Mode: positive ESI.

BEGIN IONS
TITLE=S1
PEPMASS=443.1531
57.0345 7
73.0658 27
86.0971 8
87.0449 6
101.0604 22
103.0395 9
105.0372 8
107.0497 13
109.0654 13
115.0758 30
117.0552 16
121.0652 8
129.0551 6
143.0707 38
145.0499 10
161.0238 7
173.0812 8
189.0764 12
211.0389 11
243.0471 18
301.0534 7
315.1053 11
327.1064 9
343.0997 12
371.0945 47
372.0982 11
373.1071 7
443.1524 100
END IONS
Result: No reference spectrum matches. No confident formula. Low-mass fragments fit 117.0552 C5H9O3+, 103.0395 C4H7O3+, 101.0604 C5H9O2+, 87.0449 C4H7O2+, 86.0971 C5H12N+, 73.0658 C4H9O+, 57.0345 C3H5O+. Often a marker: 86.0971 (leucine or isoleucine immonium); isomers are possible. Retention 3.8 min.

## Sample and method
Organism: Fusarium fujikuroi
Instrument: Q Exactive
Material: culture extract
Medium: high-nitrogen ICI medium (60 mM NH4NO3)
Treatment: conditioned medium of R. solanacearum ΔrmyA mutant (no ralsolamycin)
Title: Fusarium
Tags: Co-Culture 10% ICI 100% ICI
Repository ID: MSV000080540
